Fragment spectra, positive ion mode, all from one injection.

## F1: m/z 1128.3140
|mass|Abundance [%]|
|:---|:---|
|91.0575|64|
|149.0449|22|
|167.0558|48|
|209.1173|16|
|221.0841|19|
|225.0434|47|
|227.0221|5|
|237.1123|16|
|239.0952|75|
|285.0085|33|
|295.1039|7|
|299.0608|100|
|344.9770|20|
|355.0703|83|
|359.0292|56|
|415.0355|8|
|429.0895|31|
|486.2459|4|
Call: Likely siloxane background ion. (p = 0.95). Eluted at 451 s.

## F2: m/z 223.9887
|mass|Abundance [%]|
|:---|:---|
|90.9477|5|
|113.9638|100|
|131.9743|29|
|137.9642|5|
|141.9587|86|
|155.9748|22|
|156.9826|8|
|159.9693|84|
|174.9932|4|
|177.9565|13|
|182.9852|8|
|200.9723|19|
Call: Likely inorganic or metal-containing ion. (p = 0.80). Eluted at 470 s.

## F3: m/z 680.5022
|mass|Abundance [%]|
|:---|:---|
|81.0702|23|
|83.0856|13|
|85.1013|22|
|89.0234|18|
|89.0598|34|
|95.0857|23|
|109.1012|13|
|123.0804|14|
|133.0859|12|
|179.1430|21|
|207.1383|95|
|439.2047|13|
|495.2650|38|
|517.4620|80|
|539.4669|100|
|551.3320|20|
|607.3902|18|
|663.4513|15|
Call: Low-mass fragments fit 109.1012 C8H13+, 95.0857 C7H11+, 89.0598 C4H9O2+, 89.0234 C3H5O3+, 85.1013 C6H13+, 83.0856 C6H11+, 81.0702 C6H9+. Eluted at 461 s.

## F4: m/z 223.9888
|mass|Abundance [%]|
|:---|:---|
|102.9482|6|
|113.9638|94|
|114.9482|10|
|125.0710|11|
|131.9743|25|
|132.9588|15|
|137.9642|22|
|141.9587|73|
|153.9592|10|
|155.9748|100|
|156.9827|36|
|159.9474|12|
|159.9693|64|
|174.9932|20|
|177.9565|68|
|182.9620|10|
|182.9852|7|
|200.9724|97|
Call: Likely inorganic or metal-containing ion. (p = 0.80). Eluted at 464 s.

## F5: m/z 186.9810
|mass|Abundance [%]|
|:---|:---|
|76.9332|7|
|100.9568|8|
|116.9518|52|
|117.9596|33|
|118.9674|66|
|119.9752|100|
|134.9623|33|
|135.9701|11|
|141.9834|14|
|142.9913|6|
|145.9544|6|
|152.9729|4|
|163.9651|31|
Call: Likely inorganic or metal-containing ion. (p = 0.80). Eluted at 466 s.

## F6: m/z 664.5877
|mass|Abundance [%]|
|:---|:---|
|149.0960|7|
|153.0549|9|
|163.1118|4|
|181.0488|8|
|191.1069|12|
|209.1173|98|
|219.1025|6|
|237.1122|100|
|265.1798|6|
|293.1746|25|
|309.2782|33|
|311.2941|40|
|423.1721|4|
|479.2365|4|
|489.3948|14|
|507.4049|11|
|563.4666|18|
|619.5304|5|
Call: Tentative formulas, best first: C41H78NO5+ (90% of fragment height). The first would be C41H74O5 as [M+NH4]+. If C41H78NO5+: fragment formulas: 619.5304 C39H71O5+, 563.4666 C35H63O5+, 507.4049 C31H55O5+, 311.2941 C20H39O2+, 309.2782 C20H37O2+, 293.1746 C17H25O4+, 265.1798 C16H25O3+, 237.1122 C13H17O4+, 219.1025 C13H15O3+, 209.1173 C12H17O3+, 191.1069 C12H15O2+, 181.0488 C9H9O4+, 163.1118 C11H15O+, 153.0549 C8H9O3+, 149.0960 C10H13O+. Eluted at 442 s.

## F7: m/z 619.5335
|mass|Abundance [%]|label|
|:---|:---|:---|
|93.0700|34|C7H9+|
|107.0856|100|C8H11+|
|121.1013|71|C9H13+|
|133.1016|27|C10H13+|
|149.0963|72|C10H13O+|
|163.1118|48|C11H15O+|
|167.1068|69|C10H15O2+|
|177.0910|77|C11H13O2+|
|177.1639|35|C13H21+|
|191.1066|30|C12H15O2+|
|209.1173|35|C12H17O3+|
|219.1021|43|C13H15O3+|
|219.1740|48|C15H23O+|
|247.1694|44|C16H23O2+|
|265.1799|42|C16H25O3+|
|275.1638|35|C17H23O3+|
|517.4615|75|C34H61O3+|
|587.4283|95||
Call: Tentative composition C39H71O5+. This ion alone may not settle the call. (p = 0.55). Eluted at 453 s.

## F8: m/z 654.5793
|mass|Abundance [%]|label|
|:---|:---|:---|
|81.0701|100|C6H9+|
|83.0857|14|C6H11+|
|93.0700|40|C7H9+|
|95.0856|93|C7H11+|
|105.0699|21|C8H9+|
|107.0856|44|C8H11+|
|109.1013|57|C8H13+|
|119.0858|25|C9H11+|
|121.1013|47|C9H13+|
|123.1168|36|C9H15+|
|133.1011|23|C10H13+|
|135.1169|33|C10H15+|
|137.1323|18|C10H17+|
|147.1170|25|C11H15+|
|149.1329|33|C11H17+|
|159.1169|15|C12H15+|
|161.1327|28|C12H17+|
|163.1482|17|C12H19+|
Call: Tentative composition C43H76NO3+. (p = 0.61). Eluted at 457 s.

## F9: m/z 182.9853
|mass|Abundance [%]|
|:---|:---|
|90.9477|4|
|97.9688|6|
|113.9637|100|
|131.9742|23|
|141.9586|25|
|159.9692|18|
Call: Likely inorganic or metal-containing ion. (p = 0.80). Eluted at 466 s.

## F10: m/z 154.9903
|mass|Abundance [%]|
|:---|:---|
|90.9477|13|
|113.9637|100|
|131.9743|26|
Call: Likely inorganic or metal-containing ion. (p = 0.80). Eluted at 466 s.

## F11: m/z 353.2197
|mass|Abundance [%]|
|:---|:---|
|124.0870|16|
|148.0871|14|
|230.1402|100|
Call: Low-mass fragments fit 124.0870 C6H10N3+. Tentative formulas, best first: C17H29N4O4+ (94% of fragment height). Eluted at 471 s.

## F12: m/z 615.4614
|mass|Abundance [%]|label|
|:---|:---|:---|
|75.0445|11|C3H7O2+|
|95.0856|4|C7H11+|
|205.1590|7|C14H21O+|
|257.1524|4||
|511.3761|70||
|529.3864|4||
|541.4592|11|C34H62NaO3+ (loss of C2H2O3)|
|567.4404|8|C35H60NaO4+ (loss of CH4O2)|
|569.4584|4||
|585.4504|48|C35H62NaO5+ (loss of CH2O)|
|615.4597|100|precursor|
Call: Ion C36H64NaO6+, likely [M+Na]+ of C36H64O6; structure open. (p = 0.76). Eluted at 447 s.

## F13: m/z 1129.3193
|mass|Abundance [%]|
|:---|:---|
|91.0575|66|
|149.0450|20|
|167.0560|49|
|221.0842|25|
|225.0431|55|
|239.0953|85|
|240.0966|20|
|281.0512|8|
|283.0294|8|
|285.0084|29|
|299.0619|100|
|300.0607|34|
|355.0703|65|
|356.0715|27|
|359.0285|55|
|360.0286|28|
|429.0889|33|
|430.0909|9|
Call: Likely siloxane background ion. (p = 0.95). Eluted at 442 s.

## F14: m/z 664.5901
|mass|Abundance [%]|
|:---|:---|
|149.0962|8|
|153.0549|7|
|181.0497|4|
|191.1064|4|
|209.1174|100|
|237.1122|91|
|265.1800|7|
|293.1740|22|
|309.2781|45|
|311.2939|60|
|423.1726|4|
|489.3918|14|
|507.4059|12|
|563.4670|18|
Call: Low-mass fragments fit 153.0549 C8H9O3+. Tentative formulas, best first: C41H78NO5+ (83% of fragment height). Eluted at 444 s.

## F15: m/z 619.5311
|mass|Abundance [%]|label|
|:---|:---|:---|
|107.0857|8|C8H11+|
|121.1013|6|C9H13+|
|149.0963|17|C10H13O+|
|153.0547|9|C8H9O3+|
|163.1120|10|C11H15O+|
|165.0912|6|C10H13O2+|
|181.0497|9|C9H9O4+|
|191.1067|14|C12H15O2+|
|209.1174|100|C12H17O3+|
|219.1017|8|C13H15O3+|
|219.1744|11|C15H23O+|
|237.1123|91|C13H17O4+|
|265.1795|10|C16H25O3+|
|293.1743|18|C17H25O4+|
|489.3938|16|C31H53O4+|
|507.4055|7|C31H55O5+|
|545.4583|6|C35H61O4+ (loss of C4H10O)|
|563.4652|11|C35H63O5+ (loss of C4H8)|
Call: Tentative composition C39H71O5+. This ion alone may not settle the call. (p = 0.56). Eluted at 446 s.

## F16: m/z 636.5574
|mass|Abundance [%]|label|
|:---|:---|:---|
|89.0598|10||
|149.0964|10|C10H13O+|
|163.1118|10|C11H15O+|
|177.0916|16|C11H13O2+|
|191.1069|16|C12H15O2+|
|209.1171|13|C12H17O3+|
|233.1537|31|C15H21O2+|
|247.1687|12|C16H23O2+|
|265.1803|36|C16H25O3+|
|275.1639|15|C17H23O3+|
|282.3146|14|C19H40N+|
|293.1742|14|C17H25O4+|
|349.2384|20|C21H33O4+|
|366.3378|9|C23H44NO2+|
|489.3941|10||
|517.4631|8|C34H61O3+|
|518.4667|25||
|545.4568|100||
Call: Ion C39H74NO5+, likely [M+NH4]+ of C39H70O5; structure open. A better scan would help confirm this. (p = 0.85). Eluted at 459 s.

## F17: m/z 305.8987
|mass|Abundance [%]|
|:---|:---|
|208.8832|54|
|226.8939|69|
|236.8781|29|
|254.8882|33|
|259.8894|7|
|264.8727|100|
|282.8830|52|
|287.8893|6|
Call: Likely inorganic or metal-containing ion. (p = 0.80). Eluted at 467 s.

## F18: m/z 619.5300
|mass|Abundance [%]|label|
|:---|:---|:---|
|93.0701|24|C7H9+|
|107.0855|72|C8H11+|
|121.1013|45|C9H13+|
|133.1011|22|C10H13+|
|135.1169|22|C10H15+|
|149.0965|55|C10H13O+|
|163.1117|38|C11H15O+|
|167.1071|47|C10H15O2+|
|177.0912|49|C11H13O2+|
|177.1643|23|C13H21+|
|219.1017|26|C13H15O3+|
|219.1747|28|C15H23O+|
|247.1695|29|C16H23O2+|
|265.1799|22|C16H25O3+|
|275.1634|27|C17H23O3+|
|517.4622|55|C34H61O3+|
|573.5235|22|C38H69O3+ (loss of CH2O2)|
|587.4288|100||
Call: Tentative composition C39H71O5+. This ion alone may not settle the call. (p = 0.88). Eluted at 452 s.

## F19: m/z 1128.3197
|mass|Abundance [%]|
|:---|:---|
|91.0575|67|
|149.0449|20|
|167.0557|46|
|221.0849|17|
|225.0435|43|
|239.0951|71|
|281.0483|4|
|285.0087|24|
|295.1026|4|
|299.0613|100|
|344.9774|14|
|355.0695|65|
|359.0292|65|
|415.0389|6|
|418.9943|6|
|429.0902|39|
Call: Likely siloxane background ion. (p = 0.95). Eluted at 449 s.

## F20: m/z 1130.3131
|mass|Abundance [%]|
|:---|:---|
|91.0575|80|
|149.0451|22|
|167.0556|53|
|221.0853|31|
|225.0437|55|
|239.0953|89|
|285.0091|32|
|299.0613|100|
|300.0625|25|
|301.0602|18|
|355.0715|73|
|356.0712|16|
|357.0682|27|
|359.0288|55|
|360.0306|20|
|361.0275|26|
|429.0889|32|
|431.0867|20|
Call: Likely siloxane background ion. (p = 0.95). Eluted at 448 s.

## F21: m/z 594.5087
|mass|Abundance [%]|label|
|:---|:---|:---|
|85.1012|19|C6H13+|
|149.0962|26|C10H13O+|
|159.0805|28|C11H11O+|
|177.0912|100|C11H13O2+|
|191.1067|28|C12H15O2+|
|195.1017|65|C11H15O3+|
|201.0912|13|C13H13O2+|
|219.1016|36|C13H15O3+|
|229.1591|25|C16H21O+|
|237.1123|86|C13H17O4+|
|247.1693|16|C16H23O2+|
|275.1640|40|C17H23O3+|
|283.2617|14||
|293.1743|23|C17H25O4+|
|311.1848|17|C17H27O5+|
|490.4029|14|C31H54O4+•|
|517.4624|59|C34H61O3+ (loss of C2H7NO2)|
|559.5447|15||
Call: Ion C36H68NO5+, likely [M+NH4]+ of C36H64O5; structure open. A better scan would help confirm this. (p = 0.81). Eluted at 445 s.

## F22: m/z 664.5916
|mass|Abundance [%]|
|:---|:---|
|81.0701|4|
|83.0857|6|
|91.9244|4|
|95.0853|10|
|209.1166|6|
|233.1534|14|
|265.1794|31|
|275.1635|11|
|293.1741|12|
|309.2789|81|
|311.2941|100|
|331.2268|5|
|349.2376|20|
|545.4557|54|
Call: Low-mass fragments fit 95.0853 C7H11+, 83.0857 C6H11+. Tentative formulas, best first: C41H78NO5+ (79% of fragment height). Eluted at 458 s.

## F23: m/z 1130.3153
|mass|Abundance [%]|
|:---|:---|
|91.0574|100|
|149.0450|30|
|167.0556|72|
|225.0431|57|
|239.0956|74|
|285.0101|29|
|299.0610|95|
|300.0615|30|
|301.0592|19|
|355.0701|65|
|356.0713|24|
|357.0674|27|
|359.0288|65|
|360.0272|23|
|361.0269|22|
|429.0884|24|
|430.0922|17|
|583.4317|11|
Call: Likely siloxane background ion. (p = 0.95). Eluted at 456 s.

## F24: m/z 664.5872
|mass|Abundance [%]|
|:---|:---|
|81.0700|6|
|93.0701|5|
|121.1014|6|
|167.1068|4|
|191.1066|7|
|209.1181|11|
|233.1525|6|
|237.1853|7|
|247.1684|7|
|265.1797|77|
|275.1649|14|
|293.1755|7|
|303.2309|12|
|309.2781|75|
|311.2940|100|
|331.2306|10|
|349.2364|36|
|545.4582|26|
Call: Tentative formulas, best first: C41H78NO5+ (90% of fragment height). The first would be C41H74O5 as [M+NH4]+. If C41H78NO5+: peaks explained: 349.2364 C21H33O4+, 311.2940 C20H39O2+, 309.2781 C20H37O2+, 303.2309 C20H31O2+, 293.1755 C17H25O4+, 275.1649 C17H23O3+, 265.1797 C16H25O3+, 247.1684 C16H23O2+, 237.1853 C15H25O2+, 209.1181 C12H17O3+, 191.1066 C12H15O2+, 167.1068 C10H15O2+, 121.1014 C9H13+, 93.0701 C7H9+, 81.0700 C6H9+. Eluted at 456 s.

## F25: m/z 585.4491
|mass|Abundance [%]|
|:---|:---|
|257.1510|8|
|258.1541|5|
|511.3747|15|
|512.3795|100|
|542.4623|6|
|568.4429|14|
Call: Ion formula C35H62NaO5+; adduct and structure open. This ion alone may not settle the call. Eluted at 446 s.

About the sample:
Sample origin: Amycolatopsis
Acquired on: Q-Exactive
Preparation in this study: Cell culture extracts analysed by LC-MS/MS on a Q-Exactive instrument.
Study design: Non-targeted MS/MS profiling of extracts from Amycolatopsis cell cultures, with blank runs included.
Sample metadata: material: cell culture extract; method: Q-Exactive LC-MS/MS
Data set: Amycolatopsis Extracts
